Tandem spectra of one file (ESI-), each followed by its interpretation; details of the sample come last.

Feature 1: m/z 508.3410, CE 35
ABUNDANT, > 50 %	283.263 [C18H35O2-]
LOW ABUNDANCE, ≤ 15 %	78.959 [O3P-]; 152.995; 168.043; 224.069 [C7H15NO5P-]; 242.079; 284.267; 508.340 [C25H51NO7P- precursor]
Result: Tentatively CCCCCCCCCCCCCCCCCC(=O)OCC(O)COP(=O)(O)OCCN(C)C or a related isomer (C25H52NO7P, [M-H]-). Class: Glycerophospholipids. The spectrum may be mixed. Eluted at 10.8 min.
Possible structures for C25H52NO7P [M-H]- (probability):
CCCCCCCCCCCCCCCCCC(=O)OCC(O)COP(=O)(O)OCCN(C)C (40%)
something else (60%)

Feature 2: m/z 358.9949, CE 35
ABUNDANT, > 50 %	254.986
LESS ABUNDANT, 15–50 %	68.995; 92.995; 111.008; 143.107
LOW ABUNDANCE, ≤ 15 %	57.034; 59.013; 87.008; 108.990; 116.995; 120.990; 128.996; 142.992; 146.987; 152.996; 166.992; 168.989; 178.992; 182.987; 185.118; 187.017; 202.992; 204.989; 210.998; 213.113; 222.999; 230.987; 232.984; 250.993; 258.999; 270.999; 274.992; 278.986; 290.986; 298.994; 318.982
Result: Likely metal adduct ion. A better scan would help confirm this. Eluted at 10.8 min.

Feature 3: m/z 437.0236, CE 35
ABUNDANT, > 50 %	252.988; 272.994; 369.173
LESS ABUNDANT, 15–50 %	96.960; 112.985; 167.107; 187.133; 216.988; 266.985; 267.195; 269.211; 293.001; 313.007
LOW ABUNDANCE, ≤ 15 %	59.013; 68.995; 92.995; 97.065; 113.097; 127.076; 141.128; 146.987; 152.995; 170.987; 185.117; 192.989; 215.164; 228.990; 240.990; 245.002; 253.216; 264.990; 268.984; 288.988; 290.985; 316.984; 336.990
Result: Unassigned. The spectrum may be mixed. Eluted at 10.8 min.

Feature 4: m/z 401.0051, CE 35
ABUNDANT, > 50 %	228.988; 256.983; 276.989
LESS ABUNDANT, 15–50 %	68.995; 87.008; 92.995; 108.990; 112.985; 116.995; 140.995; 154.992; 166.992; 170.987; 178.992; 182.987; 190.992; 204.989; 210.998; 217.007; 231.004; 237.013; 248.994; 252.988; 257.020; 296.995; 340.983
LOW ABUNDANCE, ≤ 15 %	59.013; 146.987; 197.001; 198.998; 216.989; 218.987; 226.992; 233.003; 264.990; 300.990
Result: Unknown. Eluted at 10.8 min.

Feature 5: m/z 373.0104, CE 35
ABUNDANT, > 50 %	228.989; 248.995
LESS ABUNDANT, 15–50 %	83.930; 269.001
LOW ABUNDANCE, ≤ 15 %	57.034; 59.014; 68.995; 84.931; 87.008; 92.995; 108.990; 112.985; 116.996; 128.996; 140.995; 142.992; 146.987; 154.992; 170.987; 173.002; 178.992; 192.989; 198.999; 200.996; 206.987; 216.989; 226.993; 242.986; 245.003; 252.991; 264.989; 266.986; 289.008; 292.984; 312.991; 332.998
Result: Not annotated. Eluted at 10.8 min.

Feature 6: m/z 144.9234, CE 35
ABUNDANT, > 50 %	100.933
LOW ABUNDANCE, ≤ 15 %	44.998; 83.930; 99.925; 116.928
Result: Likely inorganic or metal-containing ion. Eluted at 10.8 min.

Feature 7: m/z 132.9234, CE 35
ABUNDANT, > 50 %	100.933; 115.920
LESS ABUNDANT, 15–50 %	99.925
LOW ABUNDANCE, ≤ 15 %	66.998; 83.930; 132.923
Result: Likely inorganic or metal-containing ion. Eluted at 10.8 min.

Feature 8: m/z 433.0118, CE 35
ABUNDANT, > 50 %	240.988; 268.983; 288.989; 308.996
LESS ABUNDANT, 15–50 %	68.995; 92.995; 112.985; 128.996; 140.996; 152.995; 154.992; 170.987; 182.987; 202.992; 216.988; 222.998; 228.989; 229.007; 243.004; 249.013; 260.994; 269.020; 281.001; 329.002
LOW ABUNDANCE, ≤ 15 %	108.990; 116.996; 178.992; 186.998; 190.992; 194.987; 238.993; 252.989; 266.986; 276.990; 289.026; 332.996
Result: Likely metal adduct ion. Eluted at 10.8 min.

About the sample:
Species: Homo sapiens
Instrument: Thermo Orbitrap Fusion Lumos Tribrid
Study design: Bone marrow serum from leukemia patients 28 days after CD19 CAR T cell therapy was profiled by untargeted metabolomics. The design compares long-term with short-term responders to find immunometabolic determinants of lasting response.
Material: bone marrow serum
Treatment: CD19 CAR T cell therapy
Method: reversed-phase negative
Time: day 28 after CAR T infusion
Clinical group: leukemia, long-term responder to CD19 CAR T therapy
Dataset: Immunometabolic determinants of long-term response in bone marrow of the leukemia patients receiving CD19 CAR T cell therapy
